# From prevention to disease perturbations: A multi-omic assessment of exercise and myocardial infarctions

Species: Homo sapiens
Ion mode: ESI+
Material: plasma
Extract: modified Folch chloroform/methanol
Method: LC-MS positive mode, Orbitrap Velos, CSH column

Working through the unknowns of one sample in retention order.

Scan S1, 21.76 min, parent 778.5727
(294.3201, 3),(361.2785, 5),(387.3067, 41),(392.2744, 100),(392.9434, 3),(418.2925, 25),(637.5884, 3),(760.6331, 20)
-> Ion formula C45H81NO7P+; adduct and structure open. This scan alone may not settle the call.

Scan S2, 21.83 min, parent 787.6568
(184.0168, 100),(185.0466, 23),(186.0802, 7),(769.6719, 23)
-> Ion formula probably C45H90N2O6P+. What was isolated is the M+2 isotope of that ion.

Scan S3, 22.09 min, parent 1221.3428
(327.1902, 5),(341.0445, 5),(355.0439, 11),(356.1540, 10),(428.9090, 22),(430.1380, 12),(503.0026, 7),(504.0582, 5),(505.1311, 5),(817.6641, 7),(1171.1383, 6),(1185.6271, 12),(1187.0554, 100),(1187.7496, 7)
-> Ion formula probably C62H61O26+. Some main peaks are unassigned, so the spectrum may be mixed.

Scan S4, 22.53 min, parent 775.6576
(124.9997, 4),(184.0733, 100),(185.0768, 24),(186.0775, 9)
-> Probably SM 39:1;O2, C44H89N2O6P, as [M+H]+. What was isolated is the M+2 isotope of that ion. Estimated probability 0.86.

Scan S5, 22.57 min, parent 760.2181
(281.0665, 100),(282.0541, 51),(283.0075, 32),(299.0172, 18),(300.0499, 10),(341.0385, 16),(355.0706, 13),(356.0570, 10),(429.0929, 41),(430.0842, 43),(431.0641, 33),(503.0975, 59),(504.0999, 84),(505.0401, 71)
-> Likely siloxane background ion. This scan alone may not settle the call. Estimated probability 0.93.

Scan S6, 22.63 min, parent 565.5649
(281.2957, 21) C18H37N2+,(282.2794, 100) C18H36NO+,(283.2825, 16),(299.3061, 30) C18H39N2O+,(300.3096, 5),(309.3269, 21) C20H41N2+,(310.3104, 98) C20H40NO+,(311.3140, 18),(327.3371, 30) C20H43N2O+,(328.3405, 6)
-> [M+H]+ of C36H72N2O2; probably N-[2-(hexadecanoylamino)ethyl]octadecanamide, CCCCCCCCCCCCCCCCCC(=O)NCCNC(=O)CCCCCCCCCCCCCCC or a near isomer. Likely class: Fatty Acyls. Estimated probability 0.73.
Structure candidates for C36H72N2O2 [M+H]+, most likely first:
- N-[2-(hexadecanoylamino)ethyl]octadecanamide, CCCCCCCCCCCCCCCCCC(=O)NCCNC(=O)CCCCCCCCCCCCCCC, p=73%
- something else, p=27%

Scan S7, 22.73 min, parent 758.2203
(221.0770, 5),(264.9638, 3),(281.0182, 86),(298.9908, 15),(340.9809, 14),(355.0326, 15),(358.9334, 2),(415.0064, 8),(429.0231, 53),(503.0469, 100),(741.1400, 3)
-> Likely siloxane background ion. This scan alone may not settle the call. Estimated probability 0.93.

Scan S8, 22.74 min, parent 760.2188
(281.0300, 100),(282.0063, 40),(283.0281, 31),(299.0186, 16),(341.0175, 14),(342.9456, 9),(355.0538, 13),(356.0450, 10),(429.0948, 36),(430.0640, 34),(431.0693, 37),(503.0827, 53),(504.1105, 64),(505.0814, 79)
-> Likely siloxane background ion. This scan alone may not settle the call. Estimated probability 0.93.

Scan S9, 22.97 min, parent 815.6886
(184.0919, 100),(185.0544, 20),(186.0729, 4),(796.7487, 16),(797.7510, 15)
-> Ion formula probably C47H94N2O6P+. What was isolated is the M+2 isotope of that ion.

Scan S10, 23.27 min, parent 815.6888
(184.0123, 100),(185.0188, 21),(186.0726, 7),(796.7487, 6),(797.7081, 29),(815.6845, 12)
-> Tentatively the lipid SM 42:2;O2 (C47H93N2O6P, [M+H]+). What was isolated is the M+2 isotope of that ion. Estimated probability 0.68.

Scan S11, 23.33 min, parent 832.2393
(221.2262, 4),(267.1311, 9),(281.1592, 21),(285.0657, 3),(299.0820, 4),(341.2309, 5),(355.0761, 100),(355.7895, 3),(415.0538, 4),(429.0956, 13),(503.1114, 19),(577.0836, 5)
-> Likely siloxane background ion. This scan alone may not settle the call. Estimated probability 0.93.

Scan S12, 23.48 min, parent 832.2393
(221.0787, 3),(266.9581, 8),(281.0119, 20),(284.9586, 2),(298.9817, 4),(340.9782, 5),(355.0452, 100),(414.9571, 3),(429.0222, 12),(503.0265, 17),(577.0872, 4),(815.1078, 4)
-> Likely siloxane background ion. This scan alone may not settle the call. Estimated probability 0.93.

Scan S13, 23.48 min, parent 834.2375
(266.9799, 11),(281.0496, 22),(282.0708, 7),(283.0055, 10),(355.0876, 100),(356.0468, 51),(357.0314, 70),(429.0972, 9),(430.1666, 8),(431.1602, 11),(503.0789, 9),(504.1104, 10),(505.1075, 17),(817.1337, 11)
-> Likely siloxane background ion. This scan alone may not settle the call. Estimated probability 0.93.

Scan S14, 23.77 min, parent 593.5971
(309.3269, 22) C20H41N2+,(310.3105, 100) C20H40NO+,(311.3141, 8),(327.3371, 30) C20H43N2O+,(328.3405, 2)
-> [M+H]+ of C38H76N2O2; probably CCCCCCCCCCCCCCCCCC(=O)NCCNC(=O)CCCCCCCCCCCCCCCCC or a near isomer. Likely class: Fatty Acyls. Estimated probability 0.75.
Structure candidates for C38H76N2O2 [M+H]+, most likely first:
- CCCCCCCCCCCCCCCCCC(=O)NCCNC(=O)CCCCCCCCCCCCCCCCC, p=75%
- something else, p=25%

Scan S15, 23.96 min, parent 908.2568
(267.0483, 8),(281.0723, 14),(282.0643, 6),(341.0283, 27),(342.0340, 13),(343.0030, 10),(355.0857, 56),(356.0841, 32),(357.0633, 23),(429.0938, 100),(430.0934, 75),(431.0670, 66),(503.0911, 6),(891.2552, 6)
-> Likely siloxane background ion. This scan alone may not settle the call. Estimated probability 0.93.

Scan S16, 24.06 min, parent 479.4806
(95.0853, 47) C7H11+,(97.1010, 33) C7H13+,(103.0752, 10) C5H11O2+,(109.1012, 36) C8H13+,(111.1168, 19) C8H15+,(123.1170, 22) C9H15+,(135.1170, 14) C10H15+,(137.1327, 11) C10H17+,(139.1119, 13) C9H15O+,(149.1326, 13) C11H17+,(153.1275, 10) C10H17O+,(425.4360, 88) C28H57O2+ (C4H6 lost),(426.4391, 20),(479.4829, 100) C32H63O2+ (precursor)
-> Ion formula probably C32H63O2+. Estimated probability 0.58.

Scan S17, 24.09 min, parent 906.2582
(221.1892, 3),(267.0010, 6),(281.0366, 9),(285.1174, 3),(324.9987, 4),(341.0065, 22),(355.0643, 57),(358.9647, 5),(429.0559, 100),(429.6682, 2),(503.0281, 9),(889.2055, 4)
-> Likely siloxane background ion. This scan alone may not settle the call. Estimated probability 0.93.

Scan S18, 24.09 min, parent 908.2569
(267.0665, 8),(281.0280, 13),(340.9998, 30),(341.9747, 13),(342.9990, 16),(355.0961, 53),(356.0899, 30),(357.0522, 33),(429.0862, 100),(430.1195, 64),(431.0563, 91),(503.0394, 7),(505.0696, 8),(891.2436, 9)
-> Likely siloxane background ion. This scan alone may not settle the call. Estimated probability 0.93.

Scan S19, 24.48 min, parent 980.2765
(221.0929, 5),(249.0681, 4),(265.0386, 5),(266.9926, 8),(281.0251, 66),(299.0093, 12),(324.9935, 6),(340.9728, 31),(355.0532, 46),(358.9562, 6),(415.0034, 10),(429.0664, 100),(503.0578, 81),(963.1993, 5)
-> Likely siloxane background ion. This scan alone may not settle the call. Estimated probability 0.93.

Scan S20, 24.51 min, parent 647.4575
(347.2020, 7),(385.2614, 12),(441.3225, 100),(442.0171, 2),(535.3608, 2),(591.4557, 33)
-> Ion formula C42H64O3P+; adduct and structure open. This scan alone may not settle the call.

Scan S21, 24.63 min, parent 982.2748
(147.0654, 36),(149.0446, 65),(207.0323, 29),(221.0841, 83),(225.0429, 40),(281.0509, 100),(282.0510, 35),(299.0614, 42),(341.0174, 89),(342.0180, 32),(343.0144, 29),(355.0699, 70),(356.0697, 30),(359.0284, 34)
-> Low-mass fragments fit 149.0446 C5H9O5+, 147.0654 C6H11O4+.

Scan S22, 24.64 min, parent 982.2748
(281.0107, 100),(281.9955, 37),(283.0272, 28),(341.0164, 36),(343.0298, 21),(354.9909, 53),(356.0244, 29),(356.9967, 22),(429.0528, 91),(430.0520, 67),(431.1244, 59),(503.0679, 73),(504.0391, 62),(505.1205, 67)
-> Likely siloxane background ion. This scan alone may not settle the call. Estimated probability 0.93.

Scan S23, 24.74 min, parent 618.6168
(264.3247, 80),(282.3072, 7),(588.6315, 17),(600.5851, 100) C41H76O2+•,(601.3091, 2)
-> Likely formula C41H81NO3 ([M+H-H2O]+, ion C41H80NO2+). Likely class: Sphingolipids. This scan alone may not settle the call. Estimated probability 0.92.

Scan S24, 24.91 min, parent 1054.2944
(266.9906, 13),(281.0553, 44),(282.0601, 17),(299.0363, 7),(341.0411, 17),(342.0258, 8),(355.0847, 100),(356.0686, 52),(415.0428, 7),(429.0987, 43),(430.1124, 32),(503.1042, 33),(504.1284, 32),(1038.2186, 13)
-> Likely siloxane background ion. This scan alone may not settle the call. Estimated probability 0.93.

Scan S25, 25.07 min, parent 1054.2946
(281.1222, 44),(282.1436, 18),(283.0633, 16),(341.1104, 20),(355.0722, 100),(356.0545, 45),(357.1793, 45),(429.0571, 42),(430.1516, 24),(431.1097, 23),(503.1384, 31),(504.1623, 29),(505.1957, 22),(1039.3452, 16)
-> Likely siloxane background ion. This scan alone may not settle the call. Estimated probability 0.93.

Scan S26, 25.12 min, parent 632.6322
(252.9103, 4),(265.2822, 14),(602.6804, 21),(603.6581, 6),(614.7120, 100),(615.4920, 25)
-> Likely inorganic or metal-containing ion. Estimated probability 0.65.

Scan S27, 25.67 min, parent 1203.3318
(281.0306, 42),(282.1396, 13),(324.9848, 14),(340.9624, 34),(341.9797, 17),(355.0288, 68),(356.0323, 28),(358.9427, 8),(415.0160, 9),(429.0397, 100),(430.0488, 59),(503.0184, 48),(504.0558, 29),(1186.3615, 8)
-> Likely siloxane background ion. This scan alone may not settle the call. Estimated probability 0.93.

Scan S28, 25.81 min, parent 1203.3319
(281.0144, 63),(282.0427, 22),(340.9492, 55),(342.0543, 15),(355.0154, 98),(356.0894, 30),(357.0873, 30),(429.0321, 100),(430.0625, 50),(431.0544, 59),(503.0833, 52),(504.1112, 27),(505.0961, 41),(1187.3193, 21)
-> Likely siloxane background ion. This scan alone may not settle the call. Estimated probability 0.93.

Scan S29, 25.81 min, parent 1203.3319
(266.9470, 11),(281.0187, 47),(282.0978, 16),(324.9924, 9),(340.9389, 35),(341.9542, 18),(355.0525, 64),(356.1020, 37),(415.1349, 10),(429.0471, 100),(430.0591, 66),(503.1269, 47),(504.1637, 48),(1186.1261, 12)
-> Likely siloxane background ion. This scan alone may not settle the call. Estimated probability 0.93.
